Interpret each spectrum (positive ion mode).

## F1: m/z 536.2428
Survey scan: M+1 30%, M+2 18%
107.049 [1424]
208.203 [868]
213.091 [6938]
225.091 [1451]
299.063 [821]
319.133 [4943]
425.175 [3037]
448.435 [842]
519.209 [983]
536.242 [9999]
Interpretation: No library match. Formula candidates: C34H34NO5+, score 0.65. If C34H34NO5+: fragments: 425.175 C28H25O4+, 319.133 C21H19O3+, 225.091 C15H13O2+, 213.091 C14H13O2+, 107.049 C7H7O+. RT 124 s. Collision energy 21.

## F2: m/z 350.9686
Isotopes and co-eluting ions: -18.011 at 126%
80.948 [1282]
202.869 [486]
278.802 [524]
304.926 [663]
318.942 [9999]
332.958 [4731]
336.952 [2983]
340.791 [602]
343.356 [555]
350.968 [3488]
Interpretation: Reads as inorganic or metal-containing ion. RT 124 s. Collision energy 21.

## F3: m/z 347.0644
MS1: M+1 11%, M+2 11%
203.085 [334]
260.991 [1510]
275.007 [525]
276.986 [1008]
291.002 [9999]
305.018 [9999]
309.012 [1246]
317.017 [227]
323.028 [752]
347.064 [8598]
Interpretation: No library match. Formula candidates: C10H19O11S+, score 0.33. Mass differences fit C3H6 to 305.018, C4H8 to 291.002. RT 124 s. Collision energy 21.

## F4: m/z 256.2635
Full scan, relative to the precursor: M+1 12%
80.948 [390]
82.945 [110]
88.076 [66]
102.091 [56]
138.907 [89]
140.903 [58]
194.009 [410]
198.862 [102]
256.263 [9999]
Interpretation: Best ion formula, uncertain: C16H34NO+. This ion alone may not settle the call. RT 124 s. Collision energy 21.

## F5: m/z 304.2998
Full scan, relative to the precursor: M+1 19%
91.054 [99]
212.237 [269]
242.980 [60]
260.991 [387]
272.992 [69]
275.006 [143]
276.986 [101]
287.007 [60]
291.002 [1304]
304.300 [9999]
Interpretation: Best ion formula, uncertain: C21H38N+. RT 124 s. Collision energy 21.

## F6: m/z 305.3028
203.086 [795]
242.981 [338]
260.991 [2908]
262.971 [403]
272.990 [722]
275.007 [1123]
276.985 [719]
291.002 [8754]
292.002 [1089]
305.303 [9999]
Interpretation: Best ion formula, uncertain: C21H38N+. The selected precursor is its M+1 isotope peak. The spectrum may be mixed. RT 124 s. Collision energy 21.

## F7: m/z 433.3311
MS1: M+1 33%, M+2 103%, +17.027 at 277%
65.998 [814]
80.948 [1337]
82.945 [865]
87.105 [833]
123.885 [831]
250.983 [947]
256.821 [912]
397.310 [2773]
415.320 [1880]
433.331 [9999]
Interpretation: Best ion formula, uncertain: C27H45O4+. RT 125 s. Collision energy 21.

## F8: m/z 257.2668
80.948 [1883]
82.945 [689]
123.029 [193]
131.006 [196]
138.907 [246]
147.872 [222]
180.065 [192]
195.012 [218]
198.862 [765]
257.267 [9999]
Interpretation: Reads as inorganic or metal-containing ion. The spectrum may be mixed. RT 125 s. Collision energy 21.

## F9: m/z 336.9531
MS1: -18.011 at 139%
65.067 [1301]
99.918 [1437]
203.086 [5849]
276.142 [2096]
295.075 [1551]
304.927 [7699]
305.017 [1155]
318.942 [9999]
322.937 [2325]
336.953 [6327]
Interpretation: Reads as inorganic or metal-containing ion. RT 125 s. Collision energy 21.

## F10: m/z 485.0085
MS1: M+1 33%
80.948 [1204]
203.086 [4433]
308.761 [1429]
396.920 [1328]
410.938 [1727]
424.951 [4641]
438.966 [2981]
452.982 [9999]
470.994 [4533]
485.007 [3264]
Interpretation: Reads as inorganic or metal-containing ion. RT 125 s. Collision energy 21.

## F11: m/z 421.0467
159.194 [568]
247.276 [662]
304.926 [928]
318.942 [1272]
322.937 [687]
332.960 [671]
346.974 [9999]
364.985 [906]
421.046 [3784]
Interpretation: Reads as inorganic or metal-containing ion. RT 125 s. Collision energy 21.

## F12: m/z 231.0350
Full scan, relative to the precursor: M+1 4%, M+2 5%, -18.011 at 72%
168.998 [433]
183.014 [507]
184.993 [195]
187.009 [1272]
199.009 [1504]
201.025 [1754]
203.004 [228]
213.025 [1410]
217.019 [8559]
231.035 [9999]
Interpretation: Reads as metal adduct ion. RT 125 s. Collision energy 21.

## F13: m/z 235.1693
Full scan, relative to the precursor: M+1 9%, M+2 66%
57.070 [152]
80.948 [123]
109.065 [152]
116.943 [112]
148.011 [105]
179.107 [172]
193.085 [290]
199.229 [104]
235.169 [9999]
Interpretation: Best ion formula, uncertain: C15H23O2+. RT 125 s. Collision energy 21.

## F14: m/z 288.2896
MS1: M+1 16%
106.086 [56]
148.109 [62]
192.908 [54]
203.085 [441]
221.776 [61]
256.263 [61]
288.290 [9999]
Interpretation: Best ion formula, uncertain: C17H38NO2+. RT 126 s. Collision energy 21.

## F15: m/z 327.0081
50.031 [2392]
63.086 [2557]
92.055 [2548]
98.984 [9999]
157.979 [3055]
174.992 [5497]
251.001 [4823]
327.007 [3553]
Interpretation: Best ion formula, uncertain: C9H19Cl3O4P+. RT 127 s. Collision energy 21.

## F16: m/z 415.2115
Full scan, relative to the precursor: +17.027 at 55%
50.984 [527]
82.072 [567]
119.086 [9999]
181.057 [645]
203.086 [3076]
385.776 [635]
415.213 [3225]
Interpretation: Best ion formula, uncertain: C24H31O6+. RT 127 s. Collision energy 21.
Ranked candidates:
- Schizandrin, COc1cc2c(c(OC)c1OC)-c1c(cc(OC)c(OC)c1OC)CC(C)(O)C(C)C2 as [M+H-H2O]+: 30%
- Dimethyldibenzylidene sorbitol, Cc1ccc(C2OC3COC(c4ccc(C)c(C)c4)OC3C(C(O)CO)O2)cc1C as [M+H]+: 5%
- not listed: 65%
Assigned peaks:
- 415.213 C24H31O6+ precursor
- 203.086 C16H11+
- 119.086 C9H11+

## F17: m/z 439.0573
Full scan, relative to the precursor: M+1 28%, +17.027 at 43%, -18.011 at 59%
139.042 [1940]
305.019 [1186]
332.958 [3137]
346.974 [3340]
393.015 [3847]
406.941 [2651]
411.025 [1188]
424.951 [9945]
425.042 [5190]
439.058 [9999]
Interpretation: Reads as inorganic or metal-containing ion. RT 127 s. Collision energy 21.

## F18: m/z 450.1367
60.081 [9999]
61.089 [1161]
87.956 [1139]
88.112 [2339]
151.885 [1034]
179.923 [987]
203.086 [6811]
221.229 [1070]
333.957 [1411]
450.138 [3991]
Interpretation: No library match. Formula candidates: C25H24NO5S+, score 0.64; C19H25NNaO10+, score 0.18. If C25H24NO5S+: peaks explained: 203.086 C16H11+, 88.112 C5H14N+, 60.081 C3H10N+. The spectrum may be mixed. RT 128 s. Collision energy 21.

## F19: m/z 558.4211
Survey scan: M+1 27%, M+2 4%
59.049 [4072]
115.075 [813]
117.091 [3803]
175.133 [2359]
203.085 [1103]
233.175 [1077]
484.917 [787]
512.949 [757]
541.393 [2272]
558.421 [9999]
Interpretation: [M+NH4]+ of C27H56O10, probably PPG (9), CC(O)COC(C)COC(C)COC(C)COC(C)COC(C)COC(C)COC(C)COC(C)CO. Likely class: Organooxygen compounds. RT 129 s. Collision energy 21.
Ranked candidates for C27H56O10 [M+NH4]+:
- PPG (9), CC(O)COC(C)COC(C)COC(C)COC(C)COC(C)COC(C)COC(C)COC(C)CO: 84%
- not listed: 16%
Assigned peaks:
- 558.421 C27H60NO10+ precursor
- 541.393 C27H57O10+ loss of NH3
- 233.175 C12H25O4+
- 175.133 C9H19O3+
- 117.091 C6H13O2+
- 115.075 C6H11O2+
- 59.049 C3H7O+

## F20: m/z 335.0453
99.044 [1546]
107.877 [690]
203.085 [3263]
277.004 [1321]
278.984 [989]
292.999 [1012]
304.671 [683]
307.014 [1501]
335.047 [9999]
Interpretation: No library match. Formula: undetermined. Mass differences fit C2H4 to 307.014, C3H6 to 292.999. The spectrum may be mixed. RT 134 s. Collision energy 21.

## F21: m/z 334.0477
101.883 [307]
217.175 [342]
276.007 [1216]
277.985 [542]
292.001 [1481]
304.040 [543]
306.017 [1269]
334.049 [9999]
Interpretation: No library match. Formula: undetermined. Mass differences fit C2H4 to 306.017, C3H6 to 292.001, C4H8 to 277.985. RT 134 s. Collision energy 21.

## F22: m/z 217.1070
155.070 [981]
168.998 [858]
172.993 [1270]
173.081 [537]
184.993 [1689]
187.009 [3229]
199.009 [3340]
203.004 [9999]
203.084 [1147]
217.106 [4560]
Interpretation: Best ion formula, uncertain: C10H17O5+. This spectrum alone may not be enough to confirm it. The spectrum may be mixed. RT 135 s. Collision energy 21.

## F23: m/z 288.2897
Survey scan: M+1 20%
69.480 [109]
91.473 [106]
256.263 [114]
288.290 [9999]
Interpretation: Best ion formula, uncertain: C17H38NO2+. A better scan would help confirm this. RT 135 s. Collision energy 21.

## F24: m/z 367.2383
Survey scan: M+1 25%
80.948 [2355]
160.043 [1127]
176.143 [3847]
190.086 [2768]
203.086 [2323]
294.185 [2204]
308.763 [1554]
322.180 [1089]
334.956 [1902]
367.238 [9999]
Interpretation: [M+H]+ of C23H30N2O2; best candidate, uncertain: 2-Benzyl-2-dimethylamino-1-(4-morpholinophenyl)-1-butanone, CCC(Cc1ccccc1)(C(=O)c1ccc(N2CCOCC2)cc1)N(C)C. RT 135 s. Collision energy 21.

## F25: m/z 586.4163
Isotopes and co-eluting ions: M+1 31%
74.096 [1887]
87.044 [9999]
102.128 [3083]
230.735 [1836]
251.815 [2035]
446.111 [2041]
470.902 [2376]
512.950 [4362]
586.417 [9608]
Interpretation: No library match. Formula: undetermined. RT 136 s. Collision energy 21.

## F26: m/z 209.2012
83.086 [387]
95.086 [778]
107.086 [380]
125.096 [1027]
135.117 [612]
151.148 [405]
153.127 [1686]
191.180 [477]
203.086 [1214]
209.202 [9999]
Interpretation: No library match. Formula: undetermined. The spectrum may be mixed. RT 137 s. Collision energy 21.

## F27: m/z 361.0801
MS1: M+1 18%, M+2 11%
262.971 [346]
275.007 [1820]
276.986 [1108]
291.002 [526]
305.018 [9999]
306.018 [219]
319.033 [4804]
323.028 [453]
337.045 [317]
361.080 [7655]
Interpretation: Reads as metal adduct ion. RT 139 s. Collision energy 21.

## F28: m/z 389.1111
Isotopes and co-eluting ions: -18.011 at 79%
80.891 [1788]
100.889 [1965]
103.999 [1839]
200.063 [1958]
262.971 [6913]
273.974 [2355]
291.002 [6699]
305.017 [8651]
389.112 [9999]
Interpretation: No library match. Formula candidates: C21H26BrO2+, score 0.24. RT 140 s. Collision energy 21.

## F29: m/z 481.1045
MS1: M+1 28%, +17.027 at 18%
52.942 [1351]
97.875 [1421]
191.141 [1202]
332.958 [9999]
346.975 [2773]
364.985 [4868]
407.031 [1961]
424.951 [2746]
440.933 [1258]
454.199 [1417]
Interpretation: Reads as inorganic or metal-containing ion. RT 140 s. Collision energy 21.

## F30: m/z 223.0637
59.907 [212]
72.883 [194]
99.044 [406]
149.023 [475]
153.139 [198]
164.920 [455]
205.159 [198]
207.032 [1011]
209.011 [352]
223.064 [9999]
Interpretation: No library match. Formula: undetermined. RT 142 s. Collision energy 21.

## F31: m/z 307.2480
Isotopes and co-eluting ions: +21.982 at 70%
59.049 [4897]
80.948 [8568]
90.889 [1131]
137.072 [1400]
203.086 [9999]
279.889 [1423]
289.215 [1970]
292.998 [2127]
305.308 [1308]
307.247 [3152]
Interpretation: Ion formula C16H35O5+; adduct and structure open. A better scan would help confirm this. Much of the strong signal is not assigned to this ion. RT 142 s. Collision energy 21.

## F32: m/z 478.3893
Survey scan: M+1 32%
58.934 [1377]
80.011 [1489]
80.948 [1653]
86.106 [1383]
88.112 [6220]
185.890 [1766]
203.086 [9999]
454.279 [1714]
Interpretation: Best ion formula, uncertain: C29H52NO4+. RT 143 s. Collision energy 21.

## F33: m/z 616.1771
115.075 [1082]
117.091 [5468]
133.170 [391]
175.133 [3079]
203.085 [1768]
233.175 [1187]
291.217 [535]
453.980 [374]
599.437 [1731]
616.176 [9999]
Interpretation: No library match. Formula: undetermined. The spectrum may be mixed. RT 143 s. Collision energy 21.

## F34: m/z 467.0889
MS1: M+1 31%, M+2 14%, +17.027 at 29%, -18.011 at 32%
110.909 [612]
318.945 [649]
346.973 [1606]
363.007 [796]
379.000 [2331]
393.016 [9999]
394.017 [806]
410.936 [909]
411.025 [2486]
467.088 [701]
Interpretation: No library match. Formula candidates: C14H19N4O14+, score 0.25. Mass differences fit C4H8 to 411.025. RT 144 s. Collision energy 21.

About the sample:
Species: Homo sapiens; human cytomegalovirus
Instrument: Thermo Orbitrap Exploris 240
Study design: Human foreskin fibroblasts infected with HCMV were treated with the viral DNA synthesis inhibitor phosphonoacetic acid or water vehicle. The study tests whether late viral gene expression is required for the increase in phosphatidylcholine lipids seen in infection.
Time: 72 hours post infection
Method: positive mode, reversed phase C18
Material: cultured primary fibroblast cells
Treatment: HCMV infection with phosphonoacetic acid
Dose: 100 ug/mL
Strain: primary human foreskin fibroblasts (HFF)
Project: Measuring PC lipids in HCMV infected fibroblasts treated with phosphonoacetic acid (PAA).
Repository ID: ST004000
